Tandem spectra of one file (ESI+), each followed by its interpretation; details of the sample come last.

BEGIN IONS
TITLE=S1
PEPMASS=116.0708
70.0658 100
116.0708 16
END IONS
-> [M+H]+ of C5H9NO2; best candidate, uncertain: Proline, O=C(O)C1CCCN1. A better scan would help confirm this. RT 8.9 min. Energy setting: 40.
Assigned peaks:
m/z 70.0658 C4H8N+ loss of CH2O2
m/z 116.0708 C5H10NO2+ (precursor)
Ranked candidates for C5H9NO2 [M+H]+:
Proline, O=C(O)C1CCCN1 (0.68)
Allylglycine, C=CCC(N)C(=O)O (0.04)
not listed (0.28)

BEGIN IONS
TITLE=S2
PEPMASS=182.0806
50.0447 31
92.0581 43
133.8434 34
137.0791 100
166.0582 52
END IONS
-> The ion is C9H12NO3+. A better scan would help confirm this. Much of the strong signal is not assigned to this ion. RT 9.2 min. Energy setting: 40.

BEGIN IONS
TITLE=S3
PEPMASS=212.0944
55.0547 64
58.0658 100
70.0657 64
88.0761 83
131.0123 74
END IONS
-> The ion is C7H18NO4S+. A better scan would help confirm this. RT 9.3 min. Energy setting: 40.
Assigned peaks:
m/z 55.0547 C4H7+
m/z 58.0658 C3H8N+
m/z 70.0657 C4H8N+
m/z 88.0761 C4H10NO+
Ranked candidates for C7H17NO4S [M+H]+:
C[N+](C)(CCO)CCCS(=O)(=O)[O-] (0.30)
not listed (0.70)

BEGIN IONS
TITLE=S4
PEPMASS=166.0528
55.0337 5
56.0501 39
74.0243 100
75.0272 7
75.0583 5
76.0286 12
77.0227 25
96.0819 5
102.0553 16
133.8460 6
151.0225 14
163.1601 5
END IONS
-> Likely Methionine sulfoxide, C[S+]([O-])CCC(N)C(=O)O (C5H11NO3S, [M+H]+). RT 9.9 min. Energy setting: 40.
Assigned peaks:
m/z 56.0501 C3H6N+
m/z 74.0243 C2H4NO2+ loss of C3H8OS
m/z 77.0227 C2H5O3+ loss of C3H7NS
m/z 102.0553 C4H8NO2+ loss of CH4OS
Ranked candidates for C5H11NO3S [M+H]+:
Methionine sulfoxide, C[S+]([O-])CCC(N)C(=O)O (0.79)
not listed (0.21)

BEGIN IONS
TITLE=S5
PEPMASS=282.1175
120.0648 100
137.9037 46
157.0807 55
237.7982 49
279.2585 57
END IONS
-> The ion is C10H20NO8+. Another ion of the same compound would help confirm this. RT 10.2 min. Energy setting: 40.

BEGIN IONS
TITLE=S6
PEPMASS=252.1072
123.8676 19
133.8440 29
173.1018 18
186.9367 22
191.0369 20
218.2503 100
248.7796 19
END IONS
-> The ion is C9H18NO7+. A better scan would help confirm this. Much of the strong signal is not assigned to this ion. RT 10.2 min. Energy setting: 40.

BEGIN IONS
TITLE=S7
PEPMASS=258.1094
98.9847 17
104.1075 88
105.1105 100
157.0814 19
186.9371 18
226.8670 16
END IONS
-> Best ion formula, uncertain: C8H21NO6P+. Much of the strong signal is not assigned to this ion. RT 10.4 min. Energy setting: 40.

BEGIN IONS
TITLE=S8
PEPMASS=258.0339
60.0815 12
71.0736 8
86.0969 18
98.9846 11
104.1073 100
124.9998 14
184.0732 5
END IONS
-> Formula: undetermined. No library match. The spectrum may be mixed. RT 10.5 min. Energy setting: 40.

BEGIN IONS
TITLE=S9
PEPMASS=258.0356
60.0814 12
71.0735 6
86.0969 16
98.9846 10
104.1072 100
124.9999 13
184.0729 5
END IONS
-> Formula: undetermined. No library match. The spectrum may be mixed. RT 10.7 min. Energy setting: 40.

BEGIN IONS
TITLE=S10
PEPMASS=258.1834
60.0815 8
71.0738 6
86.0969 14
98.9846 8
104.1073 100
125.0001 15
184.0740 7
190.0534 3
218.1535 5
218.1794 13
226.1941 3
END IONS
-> Formula: undetermined. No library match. The spectrum may be mixed. RT 10.8 min. Energy setting: 40.

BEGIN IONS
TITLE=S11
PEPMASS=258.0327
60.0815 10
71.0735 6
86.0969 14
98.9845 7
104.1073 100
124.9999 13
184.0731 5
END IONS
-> Formula: undetermined. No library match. The spectrum may be mixed. RT 10.9 min. Energy setting: 40.

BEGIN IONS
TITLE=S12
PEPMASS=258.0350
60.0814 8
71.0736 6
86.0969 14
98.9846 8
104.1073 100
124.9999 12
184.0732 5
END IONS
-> Formula: undetermined. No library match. The spectrum may be mixed. RT 10.9 min. Energy setting: 40.

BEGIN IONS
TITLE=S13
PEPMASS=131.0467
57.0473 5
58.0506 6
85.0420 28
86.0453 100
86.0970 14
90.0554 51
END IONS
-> Mass differences fit CH2O2 to 85.0420. Formula: undetermined. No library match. RT 11.1 min. Energy setting: 40.

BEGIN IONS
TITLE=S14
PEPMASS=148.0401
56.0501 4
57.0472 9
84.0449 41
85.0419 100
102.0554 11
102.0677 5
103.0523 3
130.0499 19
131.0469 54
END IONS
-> Formula: undetermined. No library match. The spectrum may be mixed. RT 11.4 min. Energy setting: 40.

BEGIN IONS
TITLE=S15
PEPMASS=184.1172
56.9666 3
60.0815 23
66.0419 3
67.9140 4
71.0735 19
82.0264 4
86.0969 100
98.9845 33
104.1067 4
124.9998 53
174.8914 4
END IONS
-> Formula: undetermined. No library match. The spectrum may be mixed. RT 11.4 min. Energy setting: 40.

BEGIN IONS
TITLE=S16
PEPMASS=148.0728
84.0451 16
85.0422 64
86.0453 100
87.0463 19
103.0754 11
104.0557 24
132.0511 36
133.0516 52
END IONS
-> Formula: undetermined. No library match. RT 11.4 min. Energy setting: 40.

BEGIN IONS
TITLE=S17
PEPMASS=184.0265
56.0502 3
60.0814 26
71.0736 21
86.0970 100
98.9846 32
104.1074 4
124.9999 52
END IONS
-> Formula: undetermined. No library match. The spectrum may be mixed. RT 11.4 min. Energy setting: 40.

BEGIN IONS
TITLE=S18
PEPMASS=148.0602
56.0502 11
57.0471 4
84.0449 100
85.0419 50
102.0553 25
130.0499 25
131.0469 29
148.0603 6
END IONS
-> Likely glutamic acid, NC(CCC(=O)O)C(=O)O (C5H9NO4, [M+H]+). RT 11.5 min. Energy setting: 40.
Assigned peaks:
m/z 56.0502 C3H6N+ loss of C2H4O4
m/z 84.0449 C4H6NO+ loss of CH2O2 + H2O
m/z 102.0553 C4H8NO2+ loss of CH2O2
m/z 130.0499 C5H8NO3+ loss of H2O
m/z 148.0603 C5H10NO4+ (precursor)
Ranked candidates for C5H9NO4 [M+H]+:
glutamic acid, NC(CCC(=O)O)C(=O)O (0.89)
not listed (0.11)

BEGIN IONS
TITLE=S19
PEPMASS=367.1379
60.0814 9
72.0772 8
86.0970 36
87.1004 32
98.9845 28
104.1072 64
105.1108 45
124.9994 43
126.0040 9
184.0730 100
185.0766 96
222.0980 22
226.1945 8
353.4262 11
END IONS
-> Best ion formula, uncertain: C10H29N2O8P2+. RT 11.5 min. Energy setting: 40.
Assigned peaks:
m/z 60.0814 C3H10N+
m/z 86.0970 C5H12N+
m/z 98.9845 H4O4P+
m/z 104.1072 C5H14NO+
m/z 184.0730 C5H15NO4P+

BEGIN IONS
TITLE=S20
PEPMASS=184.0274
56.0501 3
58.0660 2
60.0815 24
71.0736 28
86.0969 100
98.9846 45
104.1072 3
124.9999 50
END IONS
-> Formula: undetermined. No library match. The spectrum may be mixed. RT 11.6 min. Energy setting: 40.

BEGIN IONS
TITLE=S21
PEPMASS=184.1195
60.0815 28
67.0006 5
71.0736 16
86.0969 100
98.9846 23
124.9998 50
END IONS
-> Formula: undetermined. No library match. The spectrum may be mixed. RT 11.6 min. Energy setting: 40.

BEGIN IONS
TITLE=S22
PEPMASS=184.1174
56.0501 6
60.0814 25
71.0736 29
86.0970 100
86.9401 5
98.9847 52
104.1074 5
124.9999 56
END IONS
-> Formula: undetermined. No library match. The spectrum may be mixed. RT 11.6 min. Energy setting: 40.

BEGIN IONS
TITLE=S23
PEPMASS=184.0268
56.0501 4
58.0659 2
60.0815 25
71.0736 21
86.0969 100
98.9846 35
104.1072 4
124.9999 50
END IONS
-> Formula: undetermined. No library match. The spectrum may be mixed. RT 11.6 min. Energy setting: 40.

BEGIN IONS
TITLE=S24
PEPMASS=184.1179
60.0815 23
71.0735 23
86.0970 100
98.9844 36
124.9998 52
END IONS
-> Formula: undetermined. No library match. The spectrum may be mixed. RT 11.7 min. Energy setting: 40.

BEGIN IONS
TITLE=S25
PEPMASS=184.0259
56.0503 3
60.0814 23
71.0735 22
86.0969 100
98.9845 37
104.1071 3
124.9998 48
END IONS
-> Formula: undetermined. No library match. The spectrum may be mixed. RT 11.7 min. Energy setting: 40.

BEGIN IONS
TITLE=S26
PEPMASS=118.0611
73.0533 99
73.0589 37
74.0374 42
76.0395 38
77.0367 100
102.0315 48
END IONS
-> The ion is C3H8N3O2+. A better scan would help confirm this. Much of the strong signal is not assigned to this ion. RT 11.7 min. Energy setting: 40.

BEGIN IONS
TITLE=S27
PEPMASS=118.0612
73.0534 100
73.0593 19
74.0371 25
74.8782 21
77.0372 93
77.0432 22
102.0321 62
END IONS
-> The ion is C3H8N3O2+. A better scan would help confirm this. Much of the strong signal is not assigned to this ion. RT 11.8 min. Energy setting: 40.

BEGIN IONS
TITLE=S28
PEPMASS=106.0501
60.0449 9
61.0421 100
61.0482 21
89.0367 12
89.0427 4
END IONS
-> The ion is C3H8NO3+. A better scan would help confirm this. Much of the strong signal is not assigned to this ion. RT 11.8 min. Energy setting: 40.

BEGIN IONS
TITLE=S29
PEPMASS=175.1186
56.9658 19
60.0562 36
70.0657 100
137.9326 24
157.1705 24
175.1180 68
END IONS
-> Tentative formulas, best first: C6H15N4O2+ 0.41. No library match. RT 19.5 min. Energy setting: 40.

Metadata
MS platform: Thermo Q Exactive Orbitrap
Material: DMEM with 10% fetal bovine serum
Run type: medium control
This injection: chromatography: HILIC; SeQuant ZIC-pHILIC 5um polymer, 150x2.1mm; group: DON
Title: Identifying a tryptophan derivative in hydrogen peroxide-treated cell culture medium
